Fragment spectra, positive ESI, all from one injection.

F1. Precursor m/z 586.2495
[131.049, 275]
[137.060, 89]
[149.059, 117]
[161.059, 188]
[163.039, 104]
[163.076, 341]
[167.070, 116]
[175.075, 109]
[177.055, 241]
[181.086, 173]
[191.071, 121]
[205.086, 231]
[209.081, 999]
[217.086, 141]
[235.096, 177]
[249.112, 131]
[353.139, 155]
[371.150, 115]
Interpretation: [M+NH4]+ of C27H36O13; a weak lead is Citrusin B, COc1cc(C(O)C(CO)Oc2c(OC)cc(C=CCO)cc2OC)ccc1OC1OC(CO)C(O)C(O)C1O or something close to it. (p = 0.52). Retention 3.9 min.
Fragment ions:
249.112 C14H17O4+
235.096 C13H15O4+
217.086 C13H13O3+
209.081 C11H13O4+
205.086 C12H13O3+
191.071 C11H11O3+
181.086 C10H13O3+
177.055 C10H9O3+
175.075 C11H11O2+
167.070 C9H11O3+
163.076 C10H11O2+
163.039 C9H7O3+
161.059 C10H9O2+
149.059 C9H9O2+
137.060 C8H9O2+
131.049 C9H7O+
Structure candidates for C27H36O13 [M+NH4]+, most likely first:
Citrusin B, COc1cc(C(O)C(CO)Oc2c(OC)cc(C=CCO)cc2OC)ccc1OC1OC(CO)C(O)C(O)C1O, p=23%
COc1cc(C=CCO)ccc1OC(CO)C(OC1OC(CO)C(O)C(O)C1O)c1cc(OC)c(O)c(OC)c1, p=16%
Guaiacylglycerol beta-sinapyl ether 7-O-glucoside, COc1cc(C(OC2OC(CO)C(O)C(O)C2O)C(CO)Oc2c(OC)cc(C=CCO)cc2OC)ccc1O, p=11%
COc1cc(C(O)C(COC2OC(CO)C(O)C(O)C2O)Oc2c(OC)cc(C=CCO)cc2OC)ccc1O, p=4%
other, p=46%

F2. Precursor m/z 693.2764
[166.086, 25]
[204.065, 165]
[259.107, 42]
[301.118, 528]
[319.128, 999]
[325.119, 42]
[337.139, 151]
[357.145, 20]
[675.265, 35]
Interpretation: Ion C35H41N4O11+, likely [M+H]+ of C35H40N4O11; structure open. Class: Tetrapyrroles and derivatives. (p = 0.74). Retention 4.8 min.
Fragment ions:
337.139 C16H21N2O6+
325.119 C18H17N2O4+
319.128 C16H19N2O5+
301.118 C16H17N2O4+
259.107 C14H15N2O3+
204.065 C11H10NO3+
Structure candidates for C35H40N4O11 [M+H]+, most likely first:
COC(=O)C1C(=O)c2c([nH]c(Cc3[nH]c(C=O)c(C)c3CCO)c2C)C1c1[nH]c(C=C2NC(=O)C(C(O)CO)=C2CO)c(C)c1CCC(=O)O (in silico), p=11%
other, p=89%

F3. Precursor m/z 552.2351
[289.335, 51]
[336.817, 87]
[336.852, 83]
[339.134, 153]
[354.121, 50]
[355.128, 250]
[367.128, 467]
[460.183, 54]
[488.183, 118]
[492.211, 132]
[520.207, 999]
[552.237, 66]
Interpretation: Ion C29H34N3O8+, likely [M+H]+ of C29H33N3O8; structure open. (p = 0.90). Retention 5.1 min.
Fragment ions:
552.237 precursor
520.207 C28H30N3O7+ loss of CH4O
492.211 C27H30N3O6+ loss of C2H4O2
488.183 C27H26N3O6+ loss of C2H8O2
367.128 C20H19N2O5+ loss of C9H15NO3
355.128 C19H19N2O5+ loss of C10H15NO3
339.134 C19H19N2O4+

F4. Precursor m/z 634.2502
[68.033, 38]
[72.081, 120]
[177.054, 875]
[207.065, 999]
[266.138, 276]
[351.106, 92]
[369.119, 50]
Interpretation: Ion C31H40NO13+, likely [M+H]+ of C31H39NO13; structure open. (p = 0.87). Retention 4.9 min.
Fragment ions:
369.119 C17H21O9+
266.138 C14H20NO4+
207.065 C11H11O4+
177.054 C10H9O3+
72.081 C4H10N+

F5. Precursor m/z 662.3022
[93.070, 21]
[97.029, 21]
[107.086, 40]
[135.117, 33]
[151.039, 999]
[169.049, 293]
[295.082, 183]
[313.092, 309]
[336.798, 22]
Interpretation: Best ion formula, uncertain: C28H49NNaO15+. Another ion of the same compound would help confirm this. (p = 0.52). Retention 4.8 min.
Fragment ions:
313.092 C14H17O8+
295.082 C14H15O7+
169.049 C8H9O4+
151.039 C8H7O3+
107.086 C8H11+

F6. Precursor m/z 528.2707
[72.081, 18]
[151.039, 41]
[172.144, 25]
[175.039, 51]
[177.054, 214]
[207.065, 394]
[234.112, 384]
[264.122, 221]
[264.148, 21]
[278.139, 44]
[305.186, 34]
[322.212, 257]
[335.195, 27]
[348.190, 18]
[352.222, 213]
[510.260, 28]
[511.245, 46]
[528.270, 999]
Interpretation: [M+H]+ of C28H37N3O7; a weak lead is COc1cc(C=CC(=O)N(CCCCN)CCCNC(=O)C=Cc2cc(OC)c(O)c(OC)c2)ccc1O or something close to it. (p = 0.53). Retention 4.4 min.
Fragment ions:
528.270 precursor
511.245 C28H35N2O7+ loss of NH3
510.260 C28H36N3O6+ loss of H2O
352.222 C18H30N3O4+ loss of C10H8O3
322.212 C17H28N3O3+
305.186 C17H25N2O3+
278.139 C15H20NO4+
264.122 C14H18NO4+
234.112 C13H16NO3+
207.065 C11H11O4+
177.054 C10H9O3+
175.039 C10H7O3+
172.144 C8H18N3O+
151.039 C8H7O3+
72.081 C4H10N+
Structure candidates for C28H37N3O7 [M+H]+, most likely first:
COc1cc(C=CC(=O)N(CCCCN)CCCNC(=O)C=Cc2cc(OC)c(O)c(OC)c2)ccc1O, p=24%
COc1cc(C=CC(=O)NCCCCNCCCNC(=O)C=Cc2cc(OC)c(O)c(OC)c2)ccc1O, p=14%
COc1cc(C=CC(=O)NCCCCN(CCCN)C(=O)C=Cc2cc(OC)c(O)c(OC)c2)ccc1O, p=9%
COc1cc(C=CC(=O)NCCCNCCCCNC(=O)C=Cc2cc(OC)c(O)c(OC)c2)ccc1O, p=6%
COc1cc(C=CC(=O)NCCCN(CCCCN)C(=O)C=Cc2cc(OC)c(O)c(OC)c2)ccc1O, p=6%
other, p=41%

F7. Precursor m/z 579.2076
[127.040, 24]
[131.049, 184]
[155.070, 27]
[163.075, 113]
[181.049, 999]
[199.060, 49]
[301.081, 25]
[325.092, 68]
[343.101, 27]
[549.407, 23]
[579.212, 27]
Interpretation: The ion is C28H35O13+. This scan alone may not settle the call. (p = 0.93). Retention 4.5 min.
Fragment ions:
579.212 precursor
325.092 C15H17O8+
199.060 C9H11O5+
181.049 C9H9O4+
163.075 C10H11O2+
131.049 C9H7O+

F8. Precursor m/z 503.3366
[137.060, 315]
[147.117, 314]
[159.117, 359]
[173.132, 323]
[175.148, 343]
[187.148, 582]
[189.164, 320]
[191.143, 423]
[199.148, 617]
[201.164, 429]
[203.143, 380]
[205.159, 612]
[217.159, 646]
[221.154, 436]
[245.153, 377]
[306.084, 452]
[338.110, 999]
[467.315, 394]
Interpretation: Ion C30H47O6+, likely [M+H]+ of C30H46O6; structure open. (p = 0.73). Retention 5.0 min.
Fragment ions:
467.315 C30H43O4+ loss of 2 H2O
245.153 C16H21O2+
221.154 C14H21O2+
217.159 C15H21O+
205.159 C14H21O+
203.143 C14H19O+
201.164 C15H21+
199.148 C15H19+
191.143 C13H19O+
189.164 C14H21+
187.148 C14H19+
175.148 C13H19+
173.132 C13H17+
159.117 C12H15+
147.117 C11H15+
137.060 C8H9O2+

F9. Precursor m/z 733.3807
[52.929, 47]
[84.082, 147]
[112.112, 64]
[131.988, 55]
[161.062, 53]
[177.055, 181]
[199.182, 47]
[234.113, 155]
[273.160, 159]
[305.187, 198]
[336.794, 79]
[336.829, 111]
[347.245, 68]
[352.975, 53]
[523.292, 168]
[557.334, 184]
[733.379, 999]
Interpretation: By mass alone: 112.112 C7H14N+, 84.082 C5H10N+. Often a marker: 84.082 (lysine or pipecolate immonium); isomers are possible. Formula: undetermined. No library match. Retention 4.8 min.

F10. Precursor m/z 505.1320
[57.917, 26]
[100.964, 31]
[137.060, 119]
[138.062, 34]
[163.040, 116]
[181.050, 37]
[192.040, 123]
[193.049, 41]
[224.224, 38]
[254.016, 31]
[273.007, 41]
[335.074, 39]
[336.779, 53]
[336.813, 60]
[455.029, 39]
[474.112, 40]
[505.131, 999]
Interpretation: Ion C22H26NaO12+, likely [M+Na]+ of C22H26O12; structure open. (p = 0.73). Retention 4.4 min.
Fragment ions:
505.131 precursor
474.112 C21H23NaO11+•
335.074 C14H16NaO8+ loss of C8H10O4
273.007 C4H10NaO12+
192.040 C8H9NaO4+•
181.050 C9H9O4+
163.040 C9H7O3+
137.060 C8H9O2+
Structure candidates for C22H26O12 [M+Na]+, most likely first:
COc1cc(C(=O)OCC2OC(Oc3cc(O)c(OC)c(OC)c3)C(O)C(O)C2O)ccc1O, p=30%
COc1cc(C(=O)OCC2OC(Oc3c(OC)cc(O)cc3OC)C(O)C(O)C2O)ccc1O, p=9%
other, p=61%

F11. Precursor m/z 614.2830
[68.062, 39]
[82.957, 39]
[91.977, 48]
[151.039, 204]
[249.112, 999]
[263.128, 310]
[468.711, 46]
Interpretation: Ranked ion formulas (unconfirmed): C29H44NO13+ 0.11. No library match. Retention 5.0 min.

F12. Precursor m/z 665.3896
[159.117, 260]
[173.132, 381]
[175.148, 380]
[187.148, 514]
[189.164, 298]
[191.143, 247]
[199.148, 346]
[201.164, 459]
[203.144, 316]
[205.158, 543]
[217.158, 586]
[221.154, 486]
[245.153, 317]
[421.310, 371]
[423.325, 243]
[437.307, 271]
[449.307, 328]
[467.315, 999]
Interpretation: Likely Ilexhainanoside D, CC1(C)CCC2(C(=O)OC3OC(CO)C(O)C(O)C3O)CCC3(C)C(=CCC4C5(C)CCC(O)C(C)(C(=O)O)C5CCC43C)C2C1O or a close isomer (C36H56O11, [M+H]+). (p = 0.72). Retention 5.0 min.
Fragment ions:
467.315 C30H43O4+ loss of C6H14O7
437.307 C29H41O3+
423.325 C29H43O2+
421.310 C29H41O2+
245.153 C16H21O2+
221.154 C14H21O2+
217.158 C15H21O+
205.158 C14H21O+
201.164 C15H21+
199.148 C15H19+
191.143 C13H19O+
189.164 C14H21+
187.148 C14H19+
175.148 C13H19+
173.132 C13H17+
159.117 C12H15+

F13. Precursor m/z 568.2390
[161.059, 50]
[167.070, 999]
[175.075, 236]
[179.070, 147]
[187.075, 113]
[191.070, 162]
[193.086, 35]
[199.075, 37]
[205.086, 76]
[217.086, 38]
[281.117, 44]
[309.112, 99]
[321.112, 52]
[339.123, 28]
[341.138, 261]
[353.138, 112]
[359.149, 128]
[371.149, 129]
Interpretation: [M+NH4]+ of C27H34O12; a weak lead is Scorzonoside, COc1cc(C2Oc3c(OC)cc(C=CCO)cc3C2CO)cc(OC)c1OC1OC(CO)C(O)C(O)C1O or something close to it. (p = 0.52). Retention 4.4 min.
Fragment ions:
371.149 C21H23O6+ loss of C6H15NO6
359.149 C20H23O6+
341.138 C20H21O5+
309.112 C19H17O4+
281.117 C18H17O3+
205.086 C12H13O3+
191.070 C11H11O3+
187.075 C12H11O2+
179.070 C10H11O3+
175.075 C11H11O2+
167.070 C9H11O3+
161.059 C10H9O2+
Structure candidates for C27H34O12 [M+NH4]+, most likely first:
Scorzonoside, COc1cc(C2Oc3c(OC)cc(C=CCO)cc3C2CO)cc(OC)c1OC1OC(CO)C(O)C(O)C1O, p=13%
COc1cc(C2Oc3c(OC)cc(C=CCO)cc3C2COC2OC(CO)C(O)C(O)C2O)cc(OC)c1O, p=4%
other, p=83%

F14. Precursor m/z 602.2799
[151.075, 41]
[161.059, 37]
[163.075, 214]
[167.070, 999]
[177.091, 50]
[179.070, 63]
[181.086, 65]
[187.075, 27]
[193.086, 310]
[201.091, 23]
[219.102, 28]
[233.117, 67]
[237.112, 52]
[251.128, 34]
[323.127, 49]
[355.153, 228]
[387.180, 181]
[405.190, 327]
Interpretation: [M+NH4]+ of C28H40O13; a weak lead is COc1cc(CC(CO)C(COC2OC(CO)C(O)C(O)C2O)Cc2cc(OC)c(O)c(OC)c2)cc(OC)c1O or something close to it. (p = 0.51). Retention 4.3 min.
Fragment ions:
405.190 C22H29O7+ loss of C6H15NO6
323.127 C20H19O4+
237.112 C13H17O4+
233.117 C14H17O3+
193.086 C11H13O3+
181.086 C10H13O3+
179.070 C10H11O3+
177.091 C11H13O2+
167.070 C9H11O3+
163.075 C10H11O2+
151.075 C9H11O2+
Structure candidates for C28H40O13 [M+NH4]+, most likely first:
COc1cc(CC(CO)C(COC2OC(CO)C(O)C(O)C2O)Cc2cc(OC)c(O)c(OC)c2)cc(OC)c1O, p=23%
COCC(Cc1cc(OC)c(O)c(OC)c1)C(COC1OC(CO)C(O)C(O)C1O)Cc1cc(O)c(O)c(OC)c1, p=4%
COc1cc(CC(CO)C(CO)Cc2cc(OC)c(OC3OC(CO)C(O)C(O)C3O)c(OC)c2)cc(OC)c1O, p=3%
other, p=70%

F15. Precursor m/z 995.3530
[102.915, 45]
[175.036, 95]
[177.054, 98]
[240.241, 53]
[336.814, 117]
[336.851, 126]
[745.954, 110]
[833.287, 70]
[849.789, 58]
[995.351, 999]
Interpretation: The ion is C48H60NaO21+. This scan alone may not settle the call. Retention 5.1 min.

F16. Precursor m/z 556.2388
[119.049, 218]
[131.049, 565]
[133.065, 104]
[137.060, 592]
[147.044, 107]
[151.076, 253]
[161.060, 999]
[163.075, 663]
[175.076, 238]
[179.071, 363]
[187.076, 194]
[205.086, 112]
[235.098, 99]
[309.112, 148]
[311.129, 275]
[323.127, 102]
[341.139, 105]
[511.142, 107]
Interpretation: [M+NH4]+ of C26H34O12; a weak lead is COc1cc(C(OC2OC(CO)C(O)C(O)C2O)C(CO)Oc2ccc(C=CCO)cc2OC)ccc1O or something close to it. (p = 0.53). Retention 3.8 min.
Fragment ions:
205.086 C12H13O3+
187.076 C12H11O2+
179.071 C10H11O3+
175.076 C11H11O2+
163.075 C10H11O2+
161.060 C10H9O2+
151.076 C9H11O2+
147.044 C9H7O2+
137.060 C8H9O2+
133.065 C9H9O+
131.049 C9H7O+
119.049 C8H7O+
Structure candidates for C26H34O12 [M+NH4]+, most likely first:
Citrusin A, COc1cc(C=CCO)ccc1OC(CO)C(O)c1ccc(OC2OC(CO)C(O)C(O)C2O)c(OC)c1, p=30%
COc1ccc(C(OC2OC(CO)C(O)C(O)C2O)C(CO)Oc2ccc(C=CCO)cc2OC)cc1O, p=13%
COc1cc(C(OC2OC(CO)C(O)C(O)C2O)C(CO)Oc2ccc(C=CCO)cc2OC)ccc1O, p=11%
COc1cc(C(O)C(CO)Oc2ccc(C=CCOC3OC(CO)C(O)C(O)C3O)cc2OC)ccc1O, p=7%
COc1cc(C(O)C(COC2OC(CO)C(O)C(O)C2O)Oc2ccc(C=CCO)cc2OC)ccc1O, p=7%
other, p=32%

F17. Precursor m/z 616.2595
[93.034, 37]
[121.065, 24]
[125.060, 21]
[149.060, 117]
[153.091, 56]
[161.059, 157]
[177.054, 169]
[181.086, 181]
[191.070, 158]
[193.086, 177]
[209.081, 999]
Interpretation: [M+NH4]+ of C28H38O14; a weak lead is COc1cc(C=CCO)cc(OC)c1OC(CO)C(O)c1cc(OC)c(OC2OC(CO)C(O)C(O)C2O)c(OC)c1 or something close to it. Class: Lignan glycosides. (p = 0.52). Retention 4.2 min.
Fragment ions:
209.081 C11H13O4+
193.086 C11H13O3+
191.070 C11H11O3+
181.086 C10H13O3+
177.054 C10H9O3+
161.059 C10H9O2+
153.091 C9H13O2+
149.060 C9H9O2+
Structure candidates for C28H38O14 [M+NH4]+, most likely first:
COc1cc(C=CCO)cc(OC)c1OC(CO)C(O)c1cc(OC)c(OC2OC(CO)C(O)C(O)C2O)c(OC)c1, p=11%
COc1cc(C(O)C(COC2OC(CO)C(O)C(O)C2O)Oc2c(OC)cc(C=CCO)cc2OC)cc(OC)c1O, p=9%
COc1cc(C(O)C(CO)Oc2c(OC)cc(C=CCOC3OC(CO)C(O)C(O)C3O)cc2OC)cc(OC)c1O, p=4%
COc1cc(C(O)C(COC2C(O)OC(CO)C(O)C2O)Oc2c(OC)cc(C=CCO)cc2OC)cc(OC)c1O, p=3%
other, p=73%

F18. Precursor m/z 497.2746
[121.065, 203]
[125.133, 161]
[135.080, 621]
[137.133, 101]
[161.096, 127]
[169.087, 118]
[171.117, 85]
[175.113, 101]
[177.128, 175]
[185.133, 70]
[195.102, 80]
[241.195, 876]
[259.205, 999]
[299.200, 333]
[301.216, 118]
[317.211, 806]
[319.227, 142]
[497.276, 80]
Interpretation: Best ion formula, uncertain: C26H41O9+. (p = 0.57). Retention 4.8 min.
Fragment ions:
497.276 precursor
319.227 C20H31O3+ loss of C6H10O6
317.211 C20H29O3+ loss of C6H12O6
301.216 C20H29O2+ loss of C6H12O7
299.200 C20H27O2+ loss of C6H14O7
259.205 C18H27O+
241.195 C18H25+
195.102 C11H15O3+
185.133 C14H17+
177.128 C12H17O+
175.113 C12H15O+
171.117 C13H15+
169.087 C9H13O3+
161.096 C11H13O+
137.133 C10H17+
135.080 C9H11O+
125.133 C9H17+
121.065 C8H9O+

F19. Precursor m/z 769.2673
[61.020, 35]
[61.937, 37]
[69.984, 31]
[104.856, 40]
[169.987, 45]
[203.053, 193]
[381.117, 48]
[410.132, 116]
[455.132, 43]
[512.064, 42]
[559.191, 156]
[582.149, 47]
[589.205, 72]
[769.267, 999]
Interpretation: Best ion formula, uncertain: C37H46NaO16+. (p = 0.65). Retention 4.8 min.
Fragment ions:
769.267 precursor
589.205 C31H34NaO10+ loss of C6H12O6
559.191 C30H32NaO9+
203.053 C6H12NaO6+

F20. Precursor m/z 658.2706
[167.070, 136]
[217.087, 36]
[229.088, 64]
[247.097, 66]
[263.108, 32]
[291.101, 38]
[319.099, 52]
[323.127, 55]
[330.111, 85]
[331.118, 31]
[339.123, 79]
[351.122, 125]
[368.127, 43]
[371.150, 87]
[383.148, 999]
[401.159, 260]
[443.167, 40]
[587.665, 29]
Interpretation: Ion C30H44NO15+, likely [M+NH4]+ of C30H40O15; structure open. Much of the strong signal is not assigned to this ion. Retention 4.3 min.

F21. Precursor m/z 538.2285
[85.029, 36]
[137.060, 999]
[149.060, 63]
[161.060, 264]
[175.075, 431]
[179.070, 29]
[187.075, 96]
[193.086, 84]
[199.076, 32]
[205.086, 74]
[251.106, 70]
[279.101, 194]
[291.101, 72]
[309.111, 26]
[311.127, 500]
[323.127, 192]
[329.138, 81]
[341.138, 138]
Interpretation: [M+NH4]+ of C26H32O11; a weak lead is COc1cc(C2Oc3c(OC)cc(C=CCO)cc3C2COC2OC(CO)C(O)C(O)C2O)ccc1O or something close to it. (p = 0.51). Retention 4.4 min.
Fragment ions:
341.138 C20H21O5+ loss of C6H15NO6
329.138 C19H21O5+
311.127 C19H19O4+
291.101 C19H15O3+
279.101 C18H15O3+
251.106 C17H15O2+
205.086 C12H13O3+
193.086 C11H13O3+
187.075 C12H11O2+
175.075 C11H11O2+
161.060 C10H9O2+
149.060 C9H9O2+
137.060 C8H9O2+
Structure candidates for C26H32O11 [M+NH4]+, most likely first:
Dehydrodiconiferyl alcohol 4-O-beta-D-glucopyranoside, COc1cc(C2Oc3c(OC)cc(C=CCO)cc3C2CO)ccc1OC1OC(CO)C(O)C(O)C1O, p=30%
COc1cc(C2Oc3c(OC)cc(C=CCO)cc3C2COC2OC(CO)C(O)C(O)C2O)ccc1O, p=5%
COc1cc(C2Oc3c(OC)cc(C=CCOC4OC(CO)C(O)C(O)C4O)cc3C2CO)ccc1O, p=5%
other, p=60%

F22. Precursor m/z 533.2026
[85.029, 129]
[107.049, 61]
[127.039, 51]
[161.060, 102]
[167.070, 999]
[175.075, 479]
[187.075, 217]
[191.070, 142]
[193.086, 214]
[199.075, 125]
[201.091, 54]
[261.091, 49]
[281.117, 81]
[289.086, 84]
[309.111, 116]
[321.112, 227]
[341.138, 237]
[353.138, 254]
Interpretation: [M+H-H2O]+ of C27H34O12; a weak lead is COc1cc(C2Oc3c(OC)cc(C=CCO)cc3C2COC2OC(CO)C(O)C(O)C2O)cc(OC)c1O or something close to it. (p = 0.52). Retention 4.7 min.
Fragment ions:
353.138 C21H21O5+ loss of C6H12O6
341.138 C20H21O5+ loss of C7H12O6
321.112 C20H17O4+
309.111 C19H17O4+
289.086 C19H13O3+
281.117 C18H17O3+
261.091 C18H13O2+
201.091 C13H13O2+
199.075 C13H11O2+
193.086 C11H13O3+
191.070 C11H11O3+
187.075 C12H11O2+
175.075 C11H11O2+
167.070 C9H11O3+
161.060 C10H9O2+
127.039 C6H7O3+
107.049 C7H7O+
85.029 C4H5O2+

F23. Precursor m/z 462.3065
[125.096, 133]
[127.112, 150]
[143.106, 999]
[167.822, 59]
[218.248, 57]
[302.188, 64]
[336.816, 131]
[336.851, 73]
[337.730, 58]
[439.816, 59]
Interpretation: Best ion formula, uncertain: C23H44NO8+. (p = 0.51). Retention 5.1 min.
Fragment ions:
143.106 C8H15O2+
127.112 C8H15O+
125.096 C8H13O+

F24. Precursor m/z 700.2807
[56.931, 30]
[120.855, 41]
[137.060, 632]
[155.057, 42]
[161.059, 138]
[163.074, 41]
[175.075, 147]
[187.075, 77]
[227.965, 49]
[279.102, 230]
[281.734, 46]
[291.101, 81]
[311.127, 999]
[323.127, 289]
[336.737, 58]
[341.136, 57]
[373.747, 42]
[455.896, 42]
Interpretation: [M+NH4]+ of C32H42O16; a weak lead is COc1cc(C2Oc3c(OC)cc(C=CCOC4OC(CO)C(O)C(O)C4O)cc3C2CO)ccc1OC1OC(CO)C(O)C(O)C1O or something close to it. Class: 2-arylbenzofuran flavonoids. (p = 0.53). Retention 3.9 min.
Fragment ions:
323.127 C20H19O4+
311.127 C19H19O4+
291.101 C19H15O3+
279.102 C18H15O3+
187.075 C12H11O2+
175.075 C11H11O2+
161.059 C10H9O2+
137.060 C8H9O2+

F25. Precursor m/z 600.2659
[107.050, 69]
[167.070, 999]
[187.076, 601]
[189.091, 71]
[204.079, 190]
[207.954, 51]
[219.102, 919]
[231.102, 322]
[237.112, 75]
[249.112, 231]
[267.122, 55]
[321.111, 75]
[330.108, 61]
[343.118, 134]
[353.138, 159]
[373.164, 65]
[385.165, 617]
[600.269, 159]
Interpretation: Ion C28H42NO13+, likely [M+NH4]+ of C28H38O13; structure open. (p = 0.78). Retention 4.6 min.
Fragment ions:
600.269 precursor
373.164 C21H25O6+
267.122 C14H19O5+
249.112 C14H17O4+
237.112 C13H17O4+
231.102 C14H15O3+
219.102 C13H15O3+
204.079 C12H12O3+•
189.091 C12H13O2+
187.076 C12H11O2+
167.070 C9H11O3+
107.050 C7H7O+

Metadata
Organism: Pachystachys lutea
Instrument: Orbitrap Fusion
Setting: botanical garden, adult live plants
Material: stem
Project: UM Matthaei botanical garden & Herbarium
